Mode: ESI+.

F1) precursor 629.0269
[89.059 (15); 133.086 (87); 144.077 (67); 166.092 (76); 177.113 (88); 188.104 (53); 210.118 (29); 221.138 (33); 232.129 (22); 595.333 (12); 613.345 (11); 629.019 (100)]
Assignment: Small ions: 133.086 C6H13O3+, 89.059 C4H9O2+. No confident formula. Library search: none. Elutes at 3.9 min.

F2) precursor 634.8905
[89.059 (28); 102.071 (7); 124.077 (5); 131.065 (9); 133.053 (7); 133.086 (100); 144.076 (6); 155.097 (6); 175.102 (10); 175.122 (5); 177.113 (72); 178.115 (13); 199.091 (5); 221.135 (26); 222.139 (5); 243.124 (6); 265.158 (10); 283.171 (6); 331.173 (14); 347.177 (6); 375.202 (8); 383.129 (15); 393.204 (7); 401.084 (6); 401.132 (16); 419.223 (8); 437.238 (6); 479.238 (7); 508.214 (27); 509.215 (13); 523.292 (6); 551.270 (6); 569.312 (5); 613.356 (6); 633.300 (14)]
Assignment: Small ions: 144.076 C5H10N3O2+, 133.086 C6H13O3+, 89.059 C4H9O2+. No confident formula. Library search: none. Elutes at 3.4 min.

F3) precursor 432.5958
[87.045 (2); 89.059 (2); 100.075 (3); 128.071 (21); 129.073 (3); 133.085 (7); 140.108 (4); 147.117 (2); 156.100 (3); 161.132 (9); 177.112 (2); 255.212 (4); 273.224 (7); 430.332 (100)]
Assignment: Small ions: 161.132 C12H17+, 128.071 C6H10NO2+. No confident formula. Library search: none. Elutes at 3.4 min.

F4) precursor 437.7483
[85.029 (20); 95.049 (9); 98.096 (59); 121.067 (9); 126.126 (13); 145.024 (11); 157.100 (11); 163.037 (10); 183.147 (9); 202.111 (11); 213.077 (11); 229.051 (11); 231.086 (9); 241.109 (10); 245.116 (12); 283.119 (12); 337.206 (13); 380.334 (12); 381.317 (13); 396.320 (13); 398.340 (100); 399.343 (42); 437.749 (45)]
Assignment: Small ions: 157.100 C12H13+, 98.096 C6H12N+, 95.049 C6H7O+. No confident formula. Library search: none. Elutes at 3.2 min.

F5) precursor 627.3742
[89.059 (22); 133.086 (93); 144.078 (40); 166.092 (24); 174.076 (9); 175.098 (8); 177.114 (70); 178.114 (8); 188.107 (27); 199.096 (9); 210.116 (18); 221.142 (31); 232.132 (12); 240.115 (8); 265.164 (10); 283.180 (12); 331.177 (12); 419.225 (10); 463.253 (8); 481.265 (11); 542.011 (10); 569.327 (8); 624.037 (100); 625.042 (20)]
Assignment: Small ions: 133.086 C6H13O3+, 89.059 C4H9O2+. No confident formula. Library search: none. Elutes at 3.9 min.

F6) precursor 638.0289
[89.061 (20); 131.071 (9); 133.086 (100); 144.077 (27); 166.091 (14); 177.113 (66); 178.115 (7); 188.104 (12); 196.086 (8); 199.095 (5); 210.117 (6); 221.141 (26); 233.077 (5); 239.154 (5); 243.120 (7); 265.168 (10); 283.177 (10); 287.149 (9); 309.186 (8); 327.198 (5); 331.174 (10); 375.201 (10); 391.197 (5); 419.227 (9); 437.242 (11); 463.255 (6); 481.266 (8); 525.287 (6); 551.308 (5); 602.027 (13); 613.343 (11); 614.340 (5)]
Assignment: Small ions: 133.086 C6H13O3+, 131.071 C6H11O3+. No confident formula. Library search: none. Elutes at 3.9 min.

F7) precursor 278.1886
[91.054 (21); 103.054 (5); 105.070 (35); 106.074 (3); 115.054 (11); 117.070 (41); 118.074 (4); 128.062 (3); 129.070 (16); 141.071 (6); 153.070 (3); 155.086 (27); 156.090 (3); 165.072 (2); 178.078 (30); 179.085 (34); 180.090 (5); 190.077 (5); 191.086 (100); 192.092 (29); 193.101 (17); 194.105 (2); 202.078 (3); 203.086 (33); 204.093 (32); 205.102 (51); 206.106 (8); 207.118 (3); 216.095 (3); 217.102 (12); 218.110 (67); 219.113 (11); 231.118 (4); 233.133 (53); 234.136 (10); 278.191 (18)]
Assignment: Small ions: 155.086 C12H11+, 129.070 C10H9+, 117.070 C9H9+, 115.054 C9H7+, 105.070 C8H9+, 91.054 C7H7+. No confident formula. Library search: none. Elutes at 4.1 min.

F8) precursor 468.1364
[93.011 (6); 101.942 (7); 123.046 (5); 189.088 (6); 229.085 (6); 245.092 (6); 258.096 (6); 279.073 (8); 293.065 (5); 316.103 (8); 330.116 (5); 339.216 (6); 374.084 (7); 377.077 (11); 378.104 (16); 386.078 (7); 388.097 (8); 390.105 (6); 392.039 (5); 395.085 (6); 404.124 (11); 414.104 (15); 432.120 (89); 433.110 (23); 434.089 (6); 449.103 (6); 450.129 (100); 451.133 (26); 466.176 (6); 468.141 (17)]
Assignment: Neutral losses: H2O to 450.129. Tentative formulas, best first: C23H22N3O8+, score 0.57. If right, neutral C23H21N3O8, [M+H]+. If C23H22N3O8+: fragment formulas: 450.129 C23H20N3O7+, 432.120 C23H18N3O6+, 404.124 C22H18N3O5+, 395.085 C20H15N2O7+, 377.077 C20H13N2O6+, 293.065 C14H13O7+, 258.096 C11H16NO6+, 245.092 C13H13N2O3+, 229.085 C14H13O3+. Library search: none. Elutes at 2.3 min.

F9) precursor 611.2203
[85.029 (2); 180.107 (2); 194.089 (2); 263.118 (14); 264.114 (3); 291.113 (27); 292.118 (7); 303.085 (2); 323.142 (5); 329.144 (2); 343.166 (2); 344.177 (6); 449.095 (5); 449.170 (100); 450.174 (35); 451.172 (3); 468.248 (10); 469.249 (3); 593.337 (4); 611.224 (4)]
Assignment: Neutral losses: C6H10O5 to 449.170. Tentative formulas, best first: C31H35N2O11+, score 0.58. If right, neutral C31H34N2O11, [M+H]+. If C31H35N2O11+: fragments: 449.170 C25H25N2O6+, 449.095 C23H17N2O8+, 323.142 C24H19O+, 291.113 C18H15N2O2+, 263.118 C17H15N2O+. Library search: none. Elutes at 3.1 min.

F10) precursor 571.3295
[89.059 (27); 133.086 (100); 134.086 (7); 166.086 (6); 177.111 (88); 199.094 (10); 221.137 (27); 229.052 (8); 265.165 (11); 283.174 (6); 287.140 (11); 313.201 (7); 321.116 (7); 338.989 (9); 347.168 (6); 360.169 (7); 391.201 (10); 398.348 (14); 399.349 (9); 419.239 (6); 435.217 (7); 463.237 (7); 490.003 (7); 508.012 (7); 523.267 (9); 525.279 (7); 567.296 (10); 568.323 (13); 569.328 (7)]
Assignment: Ion formula probably C26H51O13+. Elutes at 3.2 min.
Peaks:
  89.059 C4H9O2+
  133.086 C6H13O3+
  177.111 C8H17O4+
  221.137 C10H21O5+
  265.165 C12H25O6+
  283.174 C12H27O7+
  313.201 C17H29O5+
  463.237 C18H39O13+

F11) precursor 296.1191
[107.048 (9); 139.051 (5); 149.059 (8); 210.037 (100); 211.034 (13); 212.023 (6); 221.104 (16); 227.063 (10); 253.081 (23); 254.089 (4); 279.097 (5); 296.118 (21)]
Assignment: Likely c1ccc2c(c1)N=C(N1CCNCC1)c1ccccc1S2 (C17H17N3S, [M+H]+). Likely class: Benzothiazepines. A better scan would help confirm this. Elutes at 2.6 min.
Structure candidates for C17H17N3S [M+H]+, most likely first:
  c1ccc2c(c1)N=C(N1CCNCC1)c1ccccc1S2: 85%
  not listed: 15%
Peaks:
  210.037 C13H8NS+ (C4H10N2 lost)
  227.063 C13H11N2S+ (C4H7N lost)
  296.118 C17H18N3S+ precursor

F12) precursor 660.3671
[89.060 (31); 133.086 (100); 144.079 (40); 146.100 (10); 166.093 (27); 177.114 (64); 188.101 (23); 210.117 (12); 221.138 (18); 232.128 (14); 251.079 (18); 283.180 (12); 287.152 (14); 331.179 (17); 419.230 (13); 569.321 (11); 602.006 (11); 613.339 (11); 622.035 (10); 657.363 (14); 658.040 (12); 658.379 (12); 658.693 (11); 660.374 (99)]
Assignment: Ion formula probably C32H50N7O8+. The call may need more than this one scan. Elutes at 3.9 min.
Peaks:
  232.128 C9H18N3O4+
  283.180 C18H23N2O+
  287.152 C17H21NO3+•
  331.179 C22H23N2O+
  569.321 C30H43N5O6+•
  660.374 C32H50N7O8+ precursor

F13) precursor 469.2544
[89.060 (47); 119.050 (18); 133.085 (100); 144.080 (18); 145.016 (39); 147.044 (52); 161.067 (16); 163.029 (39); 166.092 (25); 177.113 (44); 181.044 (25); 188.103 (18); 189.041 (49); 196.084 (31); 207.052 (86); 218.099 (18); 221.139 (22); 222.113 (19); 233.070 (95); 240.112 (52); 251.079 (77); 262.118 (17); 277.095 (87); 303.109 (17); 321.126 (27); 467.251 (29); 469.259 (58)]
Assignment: Small ions: 133.085 C6H13O3+, 89.060 C4H9O2+. No confident formula. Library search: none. Elutes at 3.5 min.

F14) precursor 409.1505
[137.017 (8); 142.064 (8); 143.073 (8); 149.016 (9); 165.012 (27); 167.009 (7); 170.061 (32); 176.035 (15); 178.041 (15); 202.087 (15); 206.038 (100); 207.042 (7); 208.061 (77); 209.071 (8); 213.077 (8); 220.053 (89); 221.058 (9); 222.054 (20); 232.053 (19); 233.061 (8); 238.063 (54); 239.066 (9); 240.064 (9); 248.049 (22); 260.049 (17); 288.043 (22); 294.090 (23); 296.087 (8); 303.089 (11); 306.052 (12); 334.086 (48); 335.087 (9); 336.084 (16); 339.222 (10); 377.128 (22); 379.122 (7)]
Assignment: amlodipine, CCOC(=O)C1=C(COCCN)NC(C)=C(C(=O)OC)C1c1ccccc1Cl; C20H25ClN2O5, [M+H]+. No standard was run. Elutes at 3.9 min.
Structure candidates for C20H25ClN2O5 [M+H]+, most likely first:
  amlodipine, CCOC(=O)C1=C(COCCN)NC(C)=C(C(=O)OC)C1c1ccccc1Cl: 97%
  not listed: 3%
Peaks:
  142.064 C10H8N+
  149.016 C9H6Cl+
  170.061 C8H11ClN2+•
  178.041 C10H9ClN+
  209.071 C13H9N2O+
  220.053 C12H11ClNO+
  222.054 C14H8NO2+
  238.063 C12H13ClNO2+
  240.064 C8H15ClNO5+
  294.090 C18H15ClN2+•
  303.089 C16H16ClN2O2+
  306.052 C15H13ClNO4+

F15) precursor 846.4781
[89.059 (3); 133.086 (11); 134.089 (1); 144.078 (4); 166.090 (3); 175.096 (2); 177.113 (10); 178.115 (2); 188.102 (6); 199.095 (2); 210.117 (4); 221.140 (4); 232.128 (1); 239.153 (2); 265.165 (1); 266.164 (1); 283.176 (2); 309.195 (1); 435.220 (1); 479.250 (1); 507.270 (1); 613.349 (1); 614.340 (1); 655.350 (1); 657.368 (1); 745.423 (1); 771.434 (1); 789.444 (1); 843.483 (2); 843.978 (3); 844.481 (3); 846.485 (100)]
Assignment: Small ions: 133.086 C6H13O3+, 89.059 C4H9O2+. No confident formula. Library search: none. Elutes at 3.7 min.

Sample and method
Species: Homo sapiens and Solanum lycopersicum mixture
Mass spectrometer: maXis
This injection: serum percent: 25; extract: 70/30 methanol/water, SPE Oasis HLB; material: mixture of human serum (NIST SRM 1950), human fecal extracts and tomato seedling extract
Project: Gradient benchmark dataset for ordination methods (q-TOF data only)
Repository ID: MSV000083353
